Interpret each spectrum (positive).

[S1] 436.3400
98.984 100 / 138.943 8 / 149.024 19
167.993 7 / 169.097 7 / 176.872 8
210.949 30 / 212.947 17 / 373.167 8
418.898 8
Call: Tentative composition C26H46NO4+. Some main peaks are unassigned, so the spectrum may be mixed. Observed at 226 s.

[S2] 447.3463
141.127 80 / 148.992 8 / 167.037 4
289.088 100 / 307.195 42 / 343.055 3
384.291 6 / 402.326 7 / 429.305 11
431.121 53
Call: Tentative composition C28H47O4+. Some main peaks are unassigned, so the spectrum may be mixed. Observed at 132 s.

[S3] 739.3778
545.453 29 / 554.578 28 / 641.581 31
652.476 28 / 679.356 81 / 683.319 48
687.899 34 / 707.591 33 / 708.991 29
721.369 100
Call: Losses from the precursor: H2O to 721.369, C4H8 to 683.319, C2H4O2 to 679.356. Ranked ion formulas (unconfirmed): C40H55N2O11+ (score 0.32, explains 32%). Observed at 836 s.

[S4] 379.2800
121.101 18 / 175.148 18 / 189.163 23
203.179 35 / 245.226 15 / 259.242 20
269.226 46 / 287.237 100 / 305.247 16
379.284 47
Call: By mass alone: 121.101 C9H13+. Observed at 1223 s.

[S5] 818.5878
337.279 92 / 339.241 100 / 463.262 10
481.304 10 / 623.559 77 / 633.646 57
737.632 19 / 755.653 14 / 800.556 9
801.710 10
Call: Tentative composition C44H85NO10P+. Observed at 2387 s.

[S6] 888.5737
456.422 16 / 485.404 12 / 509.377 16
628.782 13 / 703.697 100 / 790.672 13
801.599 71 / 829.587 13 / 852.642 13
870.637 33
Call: Tentative composition C50H83NO10P+. This scan alone may not settle the call. Some main peaks are unassigned, so the spectrum may be mixed. Observed at 2253 s.

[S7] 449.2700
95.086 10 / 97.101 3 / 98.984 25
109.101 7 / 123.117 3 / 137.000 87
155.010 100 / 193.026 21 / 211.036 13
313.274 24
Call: By mass alone: 109.101 C8H13+, 95.086 C7H11+. Observed at 793 s.

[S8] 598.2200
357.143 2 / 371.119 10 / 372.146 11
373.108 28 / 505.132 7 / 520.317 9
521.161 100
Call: Ranked ion formulas (unconfirmed): C30H36N3O8S+ (score 0.14, explains 79%). Observed at 1872 s.

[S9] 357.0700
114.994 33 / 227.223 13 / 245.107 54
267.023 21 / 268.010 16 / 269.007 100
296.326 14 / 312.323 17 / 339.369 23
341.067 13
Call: Ranked ion formulas (unconfirmed): C18H14FN2O3S+ (score 0.23, explains 48%). Observed at 1198 s.

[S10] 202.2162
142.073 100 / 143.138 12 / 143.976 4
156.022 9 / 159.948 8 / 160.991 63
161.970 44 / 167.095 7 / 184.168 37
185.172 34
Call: Tentative composition C12H28NO+. Some main peaks are unassigned, so the spectrum may be mixed. Observed at 538 s.

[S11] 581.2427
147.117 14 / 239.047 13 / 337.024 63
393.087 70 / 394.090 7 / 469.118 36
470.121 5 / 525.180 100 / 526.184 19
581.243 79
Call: Losses from the precursor: C4H8 to 525.180. By mass alone: 147.117 C11H15+. Observed at 1290 s.

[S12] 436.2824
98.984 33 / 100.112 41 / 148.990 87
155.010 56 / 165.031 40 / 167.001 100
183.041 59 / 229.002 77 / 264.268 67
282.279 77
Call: By mass alone: 100.112 C6H14N+. Observed at 1106 s.

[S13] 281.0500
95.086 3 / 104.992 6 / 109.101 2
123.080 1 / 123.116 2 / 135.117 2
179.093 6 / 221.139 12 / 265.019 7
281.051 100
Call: By mass alone: 95.086 C7H11+. Observed at 676 s.

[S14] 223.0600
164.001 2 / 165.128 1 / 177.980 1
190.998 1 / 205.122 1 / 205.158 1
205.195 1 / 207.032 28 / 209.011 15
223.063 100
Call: Reads as siloxane background ion. Observed at 1561 s.

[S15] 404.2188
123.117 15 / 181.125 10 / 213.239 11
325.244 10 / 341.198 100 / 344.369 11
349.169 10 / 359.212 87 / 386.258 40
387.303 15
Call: By mass alone: 123.117 C9H15+. Observed at 547 s.

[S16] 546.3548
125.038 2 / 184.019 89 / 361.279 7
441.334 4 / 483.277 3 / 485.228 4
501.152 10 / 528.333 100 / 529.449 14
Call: Tentative composition C28H53NO7P+. This scan alone may not settle the call. Some main peaks are unassigned, so the spectrum may be mixed. Observed at 992 s.

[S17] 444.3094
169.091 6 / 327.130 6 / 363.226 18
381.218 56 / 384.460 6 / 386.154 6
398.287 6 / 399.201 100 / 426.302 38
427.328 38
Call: Tentative composition C27H42NO4+. Some main peaks are unassigned, so the spectrum may be mixed. Observed at 600 s.

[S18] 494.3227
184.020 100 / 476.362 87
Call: Tentative composition C24H49NO7P+. This scan alone may not settle the call. Some main peaks are unassigned, so the spectrum may be mixed. Observed at 764 s.

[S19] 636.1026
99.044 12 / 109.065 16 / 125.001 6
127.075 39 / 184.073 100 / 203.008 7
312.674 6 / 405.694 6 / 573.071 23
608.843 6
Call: By mass alone: 109.065 C7H9O+, 99.044 C5H7O2+. Observed at 1039 s.

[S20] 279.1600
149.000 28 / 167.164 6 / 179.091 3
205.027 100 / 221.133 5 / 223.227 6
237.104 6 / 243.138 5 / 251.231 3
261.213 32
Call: Tentative composition C16H23O4+. This scan alone may not settle the call. Some main peaks are unassigned, so the spectrum may be mixed. Observed at 1266 s.

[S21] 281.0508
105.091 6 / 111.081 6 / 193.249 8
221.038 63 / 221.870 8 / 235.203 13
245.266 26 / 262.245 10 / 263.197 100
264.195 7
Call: Not annotated. Observed at 864 s.

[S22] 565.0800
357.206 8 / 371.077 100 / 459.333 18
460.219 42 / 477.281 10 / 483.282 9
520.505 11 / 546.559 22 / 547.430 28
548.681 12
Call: Tentatively dTDP-D-glucose, Cc1cn(C2CC(O)C(COP(=O)(O)OP(=O)(O)OC3OC(CO)C(O)C(O)C3O)O2)c(=O)[nH]c1=O or a related isomer (C16H26N2O16P2, [M+H]+). Some main peaks are unassigned, so the spectrum may be mixed. Observed at 1684 s.

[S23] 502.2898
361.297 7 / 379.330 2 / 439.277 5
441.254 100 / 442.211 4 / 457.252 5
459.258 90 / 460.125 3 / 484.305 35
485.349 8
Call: The ion is C23H46NNaO7P+. This scan alone may not settle the call. Some main peaks are unassigned, so the spectrum may be mixed. Observed at 1148 s.

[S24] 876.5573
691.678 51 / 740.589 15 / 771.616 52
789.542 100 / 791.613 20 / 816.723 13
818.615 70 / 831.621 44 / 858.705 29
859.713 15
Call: Tentative composition C45H83NO13P+. Some main peaks are unassigned, so the spectrum may be mixed. Observed at 2385 s.

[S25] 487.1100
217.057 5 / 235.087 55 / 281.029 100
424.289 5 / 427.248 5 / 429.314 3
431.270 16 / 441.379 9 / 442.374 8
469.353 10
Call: Ranked ion formulas (unconfirmed): C20H24ClN2O10+ (score 0.11, explains 48%). Observed at 1197 s.

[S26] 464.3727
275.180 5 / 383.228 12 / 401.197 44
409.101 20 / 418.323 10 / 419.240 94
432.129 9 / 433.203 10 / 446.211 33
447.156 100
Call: Tentative composition C28H50NO4+. Some main peaks are unassigned, so the spectrum may be mixed. Observed at 161 s.

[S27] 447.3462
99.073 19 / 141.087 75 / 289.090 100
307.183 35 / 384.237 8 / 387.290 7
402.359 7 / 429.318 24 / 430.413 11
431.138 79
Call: Tentative composition C28H47O4+. Some main peaks are unassigned, so the spectrum may be mixed. Observed at 1490 s.

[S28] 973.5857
263.106 5 [C18H15O2+] / 319.169 7 [C22H23O2+] / 375.206 34
431.190 39 [C24H33O3P2+] / 486.536 6 / 487.296 100
689.832 6 / 917.642 4 / 941.236 4
955.541 4
Call: Tentative composition C58H87O8P2+. This ion alone may not settle the call. Observed at 767 s.

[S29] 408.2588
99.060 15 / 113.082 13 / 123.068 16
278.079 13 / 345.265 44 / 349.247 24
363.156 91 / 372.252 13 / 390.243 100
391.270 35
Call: By mass alone: 113.082 C4H9N4+. Observed at 464 s.

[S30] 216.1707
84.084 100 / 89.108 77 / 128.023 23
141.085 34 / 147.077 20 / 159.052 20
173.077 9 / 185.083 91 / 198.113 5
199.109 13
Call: The ion is C10H22N3O2+. This scan alone may not settle the call. Some main peaks are unassigned, so the spectrum may be mixed. Observed at 223 s.

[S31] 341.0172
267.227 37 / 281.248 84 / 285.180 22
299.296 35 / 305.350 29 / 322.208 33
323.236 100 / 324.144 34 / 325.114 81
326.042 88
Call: Unassigned. Observed at 2148 s.

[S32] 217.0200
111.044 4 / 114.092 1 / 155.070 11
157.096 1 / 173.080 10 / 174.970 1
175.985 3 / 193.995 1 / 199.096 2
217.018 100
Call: Not annotated. Observed at 1614 s.

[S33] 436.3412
98.984 73 / 100.112 100 / 126.896 7
149.023 53 [C8H5O3+] / 251.045 8 / 279.112 6
324.232 17 / 331.161 6 / 410.409 7
Call: Tentative composition C26H46NO4+. This ion alone may not settle the call. Observed at 2326 s.

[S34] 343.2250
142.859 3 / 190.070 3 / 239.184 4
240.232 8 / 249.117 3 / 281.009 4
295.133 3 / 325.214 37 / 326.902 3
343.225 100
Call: Losses from the precursor: H2O to 325.214. Ranked ion formulas (unconfirmed): C17H32ClN4O+ (score 0.15, explains 31%). Observed at 590 s.

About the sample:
Source: Mus musculus
Mass spectrometer: LTQ Orbitrap Velos
Preparation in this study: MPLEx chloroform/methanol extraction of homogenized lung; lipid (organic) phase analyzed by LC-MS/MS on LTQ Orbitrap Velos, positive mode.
Run details: method: lipidomics LC-MS/MS positive mode, LTQ Orbitrap Velos; material: lung; time: 4 days
Title: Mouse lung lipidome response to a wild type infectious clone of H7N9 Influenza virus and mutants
Tags: omics, lipidomics, H7N9
